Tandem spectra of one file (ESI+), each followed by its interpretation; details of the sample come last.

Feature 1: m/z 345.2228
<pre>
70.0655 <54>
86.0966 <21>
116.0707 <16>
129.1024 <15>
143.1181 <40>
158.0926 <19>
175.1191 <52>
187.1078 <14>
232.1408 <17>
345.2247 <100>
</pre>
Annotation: Fragments with one fitting formula: 158.0926 C6H12N3O2+, 143.1181 C7H15N2O+, 129.1024 C6H13N2O+, 116.0707 C5H10NO2+, 86.0966 C5H12N+, 70.0655 C4H8N+. Commonly read as 86.0966 (leucine or isoleucine immonium), 70.0655 (proline immonium), though other structures fit. Observed at 0.8 min.

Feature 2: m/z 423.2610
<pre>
70.0655 <5> <C4H8N+>
84.0810 <24> <C5H10N+>
86.0966 <4>
120.0809 <5> <C8H10N+>
129.1023 <100> <C6H13N2O+>
136.0759 <16> <C8H10NO+>
247.1445 <5> <C14H19N2O2+>
260.1972 <6> <C12H26N3O3+>
292.1659 <11> <C15H22N3O3+>
423.2612 <4> <C21H35N4O5+ (precursor)>
</pre>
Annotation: Tentatively Lys-Leu-Tyr, CC(C)CC(NC(=O)C(N)CCCCN)C(=O)NC(Cc1ccc(O)cc1)C(=O)O or a related isomer (C21H34N4O5, [M+H]+). (p = 0.52). Observed at 1.5 min.
Possible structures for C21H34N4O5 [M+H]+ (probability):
Lys-Leu-Tyr, CC(C)CC(NC(=O)C(N)CCCCN)C(=O)NC(Cc1ccc(O)cc1)C(=O)O (0.24)
Lys-Ile-Tyr, CCC(C)C(NC(=O)C(N)CCCCN)C(=O)NC(Cc1ccc(O)cc1)C(=O)O (0.13)
Leu-Lys-Tyr, CC(C)CC(N)C(=O)NC(CCCCN)C(=O)NC(Cc1ccc(O)cc1)C(=O)O (0.11)
something else (0.52)

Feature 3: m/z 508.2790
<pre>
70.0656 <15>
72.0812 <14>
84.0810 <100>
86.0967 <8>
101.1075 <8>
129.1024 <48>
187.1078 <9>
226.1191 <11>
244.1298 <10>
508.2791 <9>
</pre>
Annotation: Fragments with one fitting formula: 129.1024 C6H13N2O+, 101.1075 C5H13N2+, 86.0967 C5H12N+, 84.0810 C5H10N+, 72.0812 C4H10N+, 70.0656 C4H8N+. Commonly read as 84.0810 (lysine or pipecolate immonium), though other structures fit. Observed at 1.5 min.

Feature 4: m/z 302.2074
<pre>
62.0190 <4>
72.0812 <5> <C4H10N+>
86.0966 <76> <C5H12N+>
118.0864 <4>
157.1338 <100> <C8H17N2O+>
185.1287 <24> <C9H17N2O2+>
223.9439 <4>
</pre>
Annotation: Tentatively Ala-Ile-Val, CCC(C)C(NC(=O)C(C)N)C(=O)NC(C(=O)O)C(C)C or a related isomer (C14H27N3O4, [M+H]+). (p = 0.59). Observed at 1.6 min.
Possible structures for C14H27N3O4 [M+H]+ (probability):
Ala-Ile-Val, CCC(C)C(NC(=O)C(C)N)C(=O)NC(C(=O)O)C(C)C (0.59)
Ala-Leu-Val, CC(C)CC(NC(=O)C(C)N)C(=O)NC(C(=O)O)C(C)C (0.06)
something else (0.35)

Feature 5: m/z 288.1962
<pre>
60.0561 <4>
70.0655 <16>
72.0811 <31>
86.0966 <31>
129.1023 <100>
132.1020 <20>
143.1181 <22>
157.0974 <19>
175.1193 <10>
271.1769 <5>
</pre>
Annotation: Tentative composition C18H26NO2+. The call may need more than this one scan. Much of the strong signal is not assigned to this ion. Observed at 1.6 min.

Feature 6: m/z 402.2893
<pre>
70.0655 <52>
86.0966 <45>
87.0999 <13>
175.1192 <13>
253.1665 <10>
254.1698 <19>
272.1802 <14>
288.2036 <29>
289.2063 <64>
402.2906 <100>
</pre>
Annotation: Tentative composition C18H37N6O4+. The selected precursor is its M+1 isotope peak. (p = 0.58). Observed at 1.8 min.

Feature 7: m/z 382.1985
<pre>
70.0655 <10> <C4H8N+>
86.0966 <54> <C5H12N+>
120.0809 <7> <C8H10N+>
128.1071 <7> <C7H14NO+>
136.0760 <15> <C8H10NO+>
165.0548 <9> <C9H9O3+>
173.1287 <100> <C8H17N2O2+>
182.0814 <20> <C9H12NO3+>
201.1235 <26> <C9H17N2O3+>
269.1136 <11> <C12H17N2O5+>
</pre>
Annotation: Tentatively Ile-Ser-Tyr, CCC(C)C(N)C(=O)NC(CO)C(=O)NC(Cc1ccc(O)cc1)C(=O)O or a related isomer (C18H27N3O6, [M+H]+). (p = 0.53). Observed at 2.2 min.
Possible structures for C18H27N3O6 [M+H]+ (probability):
Ile-Ser-Tyr, CCC(C)C(N)C(=O)NC(CO)C(=O)NC(Cc1ccc(O)cc1)C(=O)O (0.53)
something else (0.47)

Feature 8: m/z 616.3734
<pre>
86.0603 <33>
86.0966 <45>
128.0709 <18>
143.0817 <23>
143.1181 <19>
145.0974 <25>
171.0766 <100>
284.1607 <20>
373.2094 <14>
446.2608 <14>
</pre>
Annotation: Fragments with one fitting formula: 171.0766 C7H11N2O3+, 145.0974 C6H13N2O2+, 143.1181 C7H15N2O+, 143.0817 C6H11N2O2+, 128.0709 C6H10NO2+, 86.0966 C5H12N+, 86.0603 C4H8NO+. Commonly read as 86.0966 (leucine or isoleucine immonium), though other structures fit. Observed at 2.3 min.

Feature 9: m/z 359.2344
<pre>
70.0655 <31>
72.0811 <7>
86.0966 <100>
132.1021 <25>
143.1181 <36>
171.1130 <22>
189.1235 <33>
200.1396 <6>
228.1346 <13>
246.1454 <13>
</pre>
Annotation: Fragments with one fitting formula: 171.1130 C8H15N2O2+, 143.1181 C7H15N2O+, 132.1021 C6H14NO2+, 86.0966 C5H12N+, 72.0811 C4H10N+, 70.0655 C4H8N+. Commonly read as 86.0966 (leucine or isoleucine immonium), 70.0655 (proline immonium), though other structures fit. Candidate ion formulas, none certain: C21H31N2O3+ 0.13. Observed at 3.2 min.

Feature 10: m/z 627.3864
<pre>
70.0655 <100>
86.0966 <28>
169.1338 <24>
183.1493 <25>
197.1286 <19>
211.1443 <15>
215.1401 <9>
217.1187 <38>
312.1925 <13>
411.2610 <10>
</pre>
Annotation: Fragments with one fitting formula: 169.1338 C9H17N2O+, 86.0966 C5H12N+, 70.0655 C4H8N+. Commonly read as 86.0966 (leucine or isoleucine immonium), 70.0655 (proline immonium), though other structures fit. Candidate ion formulas, none certain: C32H55N2O10+ 0.20. Observed at 3.2 min.

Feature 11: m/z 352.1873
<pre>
70.0656 <26> <C4H8N+>
72.0812 <100> <C4H10N+>
86.0966 <19> <C5H12N+>
120.0809 <42> <C8H10N+>
136.0760 <21> <C8H10NO+>
159.1131 <83> <C7H15N2O2+>
166.0865 <59> <C9H12NO2+>
187.1080 <49> <C8H15N2O3+>
193.0974 <25> <C10H13N2O2+>
253.1186 <39> <C12H17N2O4+ (loss of C5H9NO)>
</pre>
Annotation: Tentatively Val-Ser-Phe, CC(C)C(N)C(=O)NC(CO)C(=O)NC(Cc1ccccc1)C(=O)O or a related isomer (C17H25N3O5, [M+H]+). (p = 0.69). Observed at 3.3 min.
Possible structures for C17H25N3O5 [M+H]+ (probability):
Val-Ser-Phe, CC(C)C(N)C(=O)NC(CO)C(=O)NC(Cc1ccccc1)C(=O)O (0.69)
Ser-Val-Phe, CC(C)C(NC(=O)C(N)CO)C(=O)NC(Cc1ccccc1)C(=O)O (0.04)
something else (0.27)

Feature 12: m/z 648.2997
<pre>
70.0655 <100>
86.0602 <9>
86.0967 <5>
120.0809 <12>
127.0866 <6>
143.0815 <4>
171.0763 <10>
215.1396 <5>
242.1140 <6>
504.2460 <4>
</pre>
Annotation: Fragments with one fitting formula: 171.0763 C7H11N2O3+, 127.0866 C6H11N2O+, 120.0809 C8H10N+, 86.0967 C5H12N+, 86.0602 C4H8NO+, 70.0655 C4H8N+. Commonly read as 70.0655 (proline immonium), though other structures fit. Observed at 3.4 min.

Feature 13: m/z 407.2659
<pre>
70.0655 <10> <C4H8N+>
72.0812 <3>
84.0810 <21> <C5H10N+>
86.0966 <5> <C5H12N+>
120.0808 <13> <C8H10N+>
129.1023 <100> <C6H13N2O+>
231.1494 <4>
260.1971 <6> <C12H26N3O3+>
276.1709 <11> <C15H22N3O2+>
407.2662 <6> <C21H35N4O4+ (precursor)>
</pre>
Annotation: Tentatively Lys-Phe-Leu, CC(C)CC(NC(=O)C(Cc1ccccc1)NC(=O)C(N)CCCCN)C(=O)O or a related isomer (C21H34N4O4, [M+H]+). (p = 0.52). Observed at 3.4 min.

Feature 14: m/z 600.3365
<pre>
70.0655 <42> <C4H8N+>
72.0811 <46> <C4H10N+>
86.0602 <27> <C4H8NO+>
86.0966 <44> <C5H12N+>
129.1024 <17> <C6H13N2O+>
143.0818 <24> <C6H11N2O2+>
171.0766 <100> <C7H11N2O3+>
270.1451 <38> <C12H20N3O4+>
345.1772 <28> <C14H25N4O6+>
359.1931 <40> <C15H27N4O6+>
</pre>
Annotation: C26H46N7O9+; most likely C26H45N7O9 as [M+H]+. No structure assigned. (p = 0.88). Observed at 3.7 min.

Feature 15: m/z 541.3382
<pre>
70.0655 <100> <C4H8N+>
72.0811 <33> <C4H10N+>
84.0811 <16> <C5H10N+>
86.0967 <42> <C5H12N+>
129.1024 <24> <C6H13N2O+>
136.0759 <11> <C8H10NO+>
155.0816 <44> <C7H11N2O2+>
185.1656 <9> <C10H21N2O+>
254.1508 <12> <C12H20N3O3+>
329.1822 <39> <C14H25N4O5+>
</pre>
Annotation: C25H45N6O7+; most likely C25H44N6O7 as [M+H]+. No structure assigned. (p = 0.84). Observed at 3.9 min.

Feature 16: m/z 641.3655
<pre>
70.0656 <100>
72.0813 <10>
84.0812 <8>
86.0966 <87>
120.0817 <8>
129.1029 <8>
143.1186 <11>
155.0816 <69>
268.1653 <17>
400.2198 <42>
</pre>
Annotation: Fragments with one fitting formula: 155.0816 C7H11N2O2+, 143.1186 C7H15N2O+, 129.1029 C6H13N2O+, 86.0966 C5H12N+, 84.0812 C5H10N+, 72.0813 C4H10N+, 70.0656 C4H8N+. Commonly read as 86.0966 (leucine or isoleucine immonium), 70.0656 (proline immonium), though other structures fit. Observed at 4.6 min.

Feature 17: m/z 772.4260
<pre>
70.0655 <75> <C4H8N+>
72.0812 <5> <C4H10N+>
86.0966 <19> <C5H12N+>
120.0810 <12> <C8H10N+>
141.1025 <10> <C7H13N2O+>
169.0974 <11> <C8H13N2O2+>
185.1650 <15> <C10H21N2O+>
213.1599 <12> <C11H21N2O2+>
217.1341 <22> <C13H17N2O+>
245.1130 <100> <C10H17N2O5+>
</pre>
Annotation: C38H58N7O10+; most likely C38H57N7O10 as [M+H]+. No structure assigned. (p = 0.89). Observed at 5.2 min.
Possible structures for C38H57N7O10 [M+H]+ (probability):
CC(C)CC(N)C(=O)NC(C(=O)NC(C)C(=O)N1CCCC1C(=O)NC(Cc1ccccc1)C(=O)N1CCCC1C(=O)NC(CCC(=O)O)C(=O)O)C(C)C (in silico) (0.13)
something else (0.87)

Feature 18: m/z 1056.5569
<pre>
70.0655 <88> <C4H8N+>
72.0812 <27> <C4H10N+>
86.0969 <25> <C5H12N+>
127.0868 <16> <C6H11N2O+>
155.0817 <72> <C7H11N2O2+>
186.1243 <28> <C8H16N3O2+>
256.1298 <13> <C11H18N3O4+>
284.1244 <100> <C12H18N3O5+>
369.2140 <17>
397.2085 <18>
</pre>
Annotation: Tentative composition C46H78N11O17+. (p = 0.60). Observed at 5.6 min.

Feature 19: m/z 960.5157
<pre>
70.0656 <100> <C4H8N+>
72.0812 <12> <C4H10N+>
86.0968 <12> <C5H12N+>
136.0760 <17> <C8H10NO+>
155.0816 <33> <C7H11N2O2+>
183.1490 <39> <C10H19N2O+>
217.1341 <27> <C13H17N2O+>
235.1446 <19> <C13H19N2O2+>
245.1292 <15> <C14H17N2O2+>
454.2696 <14>
</pre>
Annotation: C49H70N9O11+; most likely C49H69N9O11 as [M+H]+. No structure assigned. (p = 0.85). Observed at 6.1 min.

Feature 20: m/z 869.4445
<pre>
70.0655 <100> <C4H8N+>
86.0965 <6> <C5H12N+>
144.9028 <4>
199.1077 <14> <C9H15N2O3+>
206.1703 <4>
217.1342 <26> <C13H17N2O+>
227.1023 <26> <C10H15N2O4+>
229.1182 <6> <C10H17N2O4+>
230.1135 <5> <C9H16N3O4+>
344.1810 <34>
</pre>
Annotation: Tentative composition C42H61N8O12+. (p = 0.74). Observed at 6.8 min.

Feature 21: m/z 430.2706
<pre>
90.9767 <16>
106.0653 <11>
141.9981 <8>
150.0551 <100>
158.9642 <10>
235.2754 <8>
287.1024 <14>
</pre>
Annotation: Fragments with one fitting formula: 106.0653 C7H8N+. Candidate ion formulas, none certain: C24H36N3O4+ 0.22. Observed at 11.2 min.

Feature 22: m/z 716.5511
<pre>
60.0765 <5>
89.0598 <100> <C4H9O2+>
127.0277 <6>
133.0860 <48> <C6H13O3+>
155.0897 <5>
164.8409 <6>
177.1124 <12> <C8H17O4+>
197.2256 <6> <C14H29+>
379.0439 <6>
415.8949 <6>
</pre>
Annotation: C36H78NO12+; most likely C36H74O12 as [M+NH4]+. No structure assigned. (p = 0.73). Observed at 11.3 min.
Possible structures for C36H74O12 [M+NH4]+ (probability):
CCCCCCCCCCCCCCOCCOCCOCCOCCOCCOCCOCCOCCOCCOCCOCCO (0.46)
something else (0.54)

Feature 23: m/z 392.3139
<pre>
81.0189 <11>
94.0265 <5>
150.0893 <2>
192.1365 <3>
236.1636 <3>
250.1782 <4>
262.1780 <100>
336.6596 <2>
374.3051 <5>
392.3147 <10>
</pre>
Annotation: Candidate ion formulas, none certain: C22H43NNaO3+ 0.09. Observed at 11.7 min.

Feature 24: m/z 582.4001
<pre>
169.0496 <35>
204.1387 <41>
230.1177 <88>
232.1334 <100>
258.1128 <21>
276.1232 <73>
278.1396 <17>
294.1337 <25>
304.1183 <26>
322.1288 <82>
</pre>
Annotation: No annotation. Observed at 12.0 min.

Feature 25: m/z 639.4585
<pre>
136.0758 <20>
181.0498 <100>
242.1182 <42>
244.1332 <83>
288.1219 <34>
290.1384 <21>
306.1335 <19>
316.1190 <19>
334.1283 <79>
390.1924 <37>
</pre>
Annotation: Fragments with one fitting formula: 136.0758 C8H10NO+. Commonly read as 136.0758 (tyrosine immonium), though other structures fit. Observed at 12.1 min.

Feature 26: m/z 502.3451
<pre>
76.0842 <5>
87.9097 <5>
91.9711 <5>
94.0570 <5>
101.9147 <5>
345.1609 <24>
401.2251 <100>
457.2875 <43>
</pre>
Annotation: Losses from the precursor: C2H7N to 457.2875. Candidate ion formulas, none certain: C30H49NO3P+ 0.14. Observed at 12.2 min.

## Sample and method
Mass spectrometer: Q Exactive
Study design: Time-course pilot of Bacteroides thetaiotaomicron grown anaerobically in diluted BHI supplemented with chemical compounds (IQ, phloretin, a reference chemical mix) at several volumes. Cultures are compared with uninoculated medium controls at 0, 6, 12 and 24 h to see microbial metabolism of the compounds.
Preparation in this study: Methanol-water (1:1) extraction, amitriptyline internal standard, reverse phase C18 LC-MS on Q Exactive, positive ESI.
Run details: setting: anaerobic; treatment: none (BHI only); medium: diluted BHI; extract: methanol-water (1:1); run type: medium control; method: C18 reverse phase, positive ESI, Q Exactive; time: 6 h
Study: Bacteroides thetaiotaomicron
